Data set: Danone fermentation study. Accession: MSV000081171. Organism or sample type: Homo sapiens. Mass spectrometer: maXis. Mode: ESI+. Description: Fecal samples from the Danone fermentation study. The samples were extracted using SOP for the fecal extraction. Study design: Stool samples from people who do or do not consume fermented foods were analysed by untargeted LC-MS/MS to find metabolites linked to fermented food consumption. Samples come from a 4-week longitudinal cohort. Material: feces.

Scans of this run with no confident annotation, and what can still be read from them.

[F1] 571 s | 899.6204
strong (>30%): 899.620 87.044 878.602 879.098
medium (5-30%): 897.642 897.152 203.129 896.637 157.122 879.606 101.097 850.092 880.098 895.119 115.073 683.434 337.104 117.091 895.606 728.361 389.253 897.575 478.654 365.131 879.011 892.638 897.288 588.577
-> By mass alone: 117.091 C6H13O2+, 87.044 C4H7O2+. Formula: undetermined. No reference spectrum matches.

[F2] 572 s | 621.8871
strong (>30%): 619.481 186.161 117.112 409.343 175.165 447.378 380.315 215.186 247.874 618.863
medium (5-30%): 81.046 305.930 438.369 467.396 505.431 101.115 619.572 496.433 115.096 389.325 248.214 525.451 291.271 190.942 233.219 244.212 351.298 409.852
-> By mass alone: 81.046 C4H5N2+. Formula: undetermined. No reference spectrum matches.

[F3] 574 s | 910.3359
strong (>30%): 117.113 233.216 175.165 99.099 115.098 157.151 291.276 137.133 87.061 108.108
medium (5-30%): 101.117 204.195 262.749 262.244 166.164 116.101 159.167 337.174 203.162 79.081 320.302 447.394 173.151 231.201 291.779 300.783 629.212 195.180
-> By mass alone: 117.113 C4H13N4+, 115.098 C4H11N4+. Formula: undetermined. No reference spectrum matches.

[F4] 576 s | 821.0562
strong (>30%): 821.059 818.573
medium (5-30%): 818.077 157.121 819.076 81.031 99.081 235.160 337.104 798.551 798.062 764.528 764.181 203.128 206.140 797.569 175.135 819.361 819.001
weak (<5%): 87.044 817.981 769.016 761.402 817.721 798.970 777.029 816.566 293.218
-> By mass alone: 99.081 C6H11O+, 87.044 C4H7O2+. Formula: undetermined. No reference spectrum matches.

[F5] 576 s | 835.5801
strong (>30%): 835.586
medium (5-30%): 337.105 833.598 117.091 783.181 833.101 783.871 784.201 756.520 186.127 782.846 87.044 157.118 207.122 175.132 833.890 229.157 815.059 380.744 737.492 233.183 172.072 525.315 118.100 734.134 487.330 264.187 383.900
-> By mass alone: 117.091 C6H13O2+, 87.044 C4H7O2+. Formula: undetermined. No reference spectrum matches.

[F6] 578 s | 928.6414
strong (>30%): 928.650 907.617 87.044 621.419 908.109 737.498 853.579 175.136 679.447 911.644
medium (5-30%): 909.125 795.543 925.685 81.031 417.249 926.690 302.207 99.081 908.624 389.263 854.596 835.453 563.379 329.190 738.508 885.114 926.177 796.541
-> By mass alone: 99.081 C6H11O+, 87.044 C4H7O2+. Formula: undetermined. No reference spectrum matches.

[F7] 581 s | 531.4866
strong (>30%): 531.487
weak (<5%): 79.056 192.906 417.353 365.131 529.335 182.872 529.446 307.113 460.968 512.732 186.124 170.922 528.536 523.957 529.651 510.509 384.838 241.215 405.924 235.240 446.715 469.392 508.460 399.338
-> The ion is C32H64N2NaO2+. Another ion of the same compound would help confirm this.

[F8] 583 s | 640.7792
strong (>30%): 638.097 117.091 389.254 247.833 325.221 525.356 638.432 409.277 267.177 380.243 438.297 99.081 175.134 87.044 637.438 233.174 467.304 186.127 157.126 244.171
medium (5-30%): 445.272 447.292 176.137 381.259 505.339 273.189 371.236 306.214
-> By mass alone: 99.081 C6H11O+, 87.044 C4H7O2+. Formula: undetermined. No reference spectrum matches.

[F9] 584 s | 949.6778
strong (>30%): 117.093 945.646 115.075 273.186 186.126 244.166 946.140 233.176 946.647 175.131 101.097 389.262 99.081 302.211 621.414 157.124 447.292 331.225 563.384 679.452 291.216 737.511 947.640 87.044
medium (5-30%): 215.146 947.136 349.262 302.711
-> By mass alone: 115.075 C6H11O2+, 99.081 C6H11O+, 87.044 C4H7O2+. Formula: undetermined. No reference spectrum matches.

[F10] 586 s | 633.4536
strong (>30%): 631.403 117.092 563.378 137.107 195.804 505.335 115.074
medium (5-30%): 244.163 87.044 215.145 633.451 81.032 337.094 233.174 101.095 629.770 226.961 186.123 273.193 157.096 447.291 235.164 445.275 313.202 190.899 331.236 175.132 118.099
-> By mass alone: 137.107 C8H13N2+, 117.092 C6H13O2+, 87.044 C4H7O2+. Formula: undetermined. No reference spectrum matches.

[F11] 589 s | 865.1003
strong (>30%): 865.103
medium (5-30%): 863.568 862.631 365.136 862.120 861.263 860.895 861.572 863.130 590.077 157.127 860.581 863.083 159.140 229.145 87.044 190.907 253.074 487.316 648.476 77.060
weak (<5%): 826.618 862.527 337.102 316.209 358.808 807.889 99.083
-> By mass alone: 87.044 C4H7O2+, 77.060 C3H9O2+. Formula: undetermined. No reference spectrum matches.

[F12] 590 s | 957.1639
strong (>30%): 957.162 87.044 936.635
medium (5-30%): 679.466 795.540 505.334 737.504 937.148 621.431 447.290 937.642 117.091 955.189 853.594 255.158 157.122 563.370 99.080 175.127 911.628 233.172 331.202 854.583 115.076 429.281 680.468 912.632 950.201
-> By mass alone: 115.076 C6H11O2+, 87.044 C4H7O2+. Formula: undetermined. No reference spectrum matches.

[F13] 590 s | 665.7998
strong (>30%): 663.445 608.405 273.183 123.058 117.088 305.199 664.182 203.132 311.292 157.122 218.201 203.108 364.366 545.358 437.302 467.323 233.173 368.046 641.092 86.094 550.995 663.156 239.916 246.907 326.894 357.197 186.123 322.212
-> Likely inorganic or metal-containing ion. A better scan would help confirm this.

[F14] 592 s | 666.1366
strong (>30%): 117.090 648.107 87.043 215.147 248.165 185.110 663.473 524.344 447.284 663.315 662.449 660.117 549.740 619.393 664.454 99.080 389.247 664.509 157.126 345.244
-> Likely inorganic or metal-containing ion. A better scan would help confirm this.

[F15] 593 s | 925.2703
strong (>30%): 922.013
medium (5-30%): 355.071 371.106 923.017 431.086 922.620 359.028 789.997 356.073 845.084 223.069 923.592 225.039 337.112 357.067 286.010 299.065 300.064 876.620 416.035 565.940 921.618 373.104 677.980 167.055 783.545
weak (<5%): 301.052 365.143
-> Likely siloxane background ion. A better scan would help confirm this.

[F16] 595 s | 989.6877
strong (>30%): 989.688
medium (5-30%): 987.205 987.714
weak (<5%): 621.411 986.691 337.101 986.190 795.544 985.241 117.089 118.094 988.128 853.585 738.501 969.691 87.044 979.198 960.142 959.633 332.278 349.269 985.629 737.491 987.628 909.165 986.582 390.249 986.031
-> By mass alone: 87.044 C4H7O2+. Formula: undetermined. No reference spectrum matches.

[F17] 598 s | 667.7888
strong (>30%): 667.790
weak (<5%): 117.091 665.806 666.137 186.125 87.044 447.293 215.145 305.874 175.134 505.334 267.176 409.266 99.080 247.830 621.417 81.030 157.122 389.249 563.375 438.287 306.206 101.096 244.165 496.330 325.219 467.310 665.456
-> Likely inorganic or metal-containing ion. A better scan would help confirm this.

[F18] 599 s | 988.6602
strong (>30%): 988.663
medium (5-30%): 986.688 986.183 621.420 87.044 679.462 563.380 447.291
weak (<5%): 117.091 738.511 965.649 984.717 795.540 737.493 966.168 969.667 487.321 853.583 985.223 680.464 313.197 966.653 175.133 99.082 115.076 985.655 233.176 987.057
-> By mass alone: 117.091 C6H13O2+, 115.076 C6H11O2+, 87.044 C4H7O2+. Formula: undetermined. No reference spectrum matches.

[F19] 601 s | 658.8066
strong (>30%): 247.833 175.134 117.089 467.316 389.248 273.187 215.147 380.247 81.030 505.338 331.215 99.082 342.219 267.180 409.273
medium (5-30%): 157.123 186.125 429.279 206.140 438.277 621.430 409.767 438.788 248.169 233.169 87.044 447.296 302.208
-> By mass alone: 157.123 C9H17O2+, 87.044 C4H7O2+. Formula: undetermined. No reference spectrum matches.
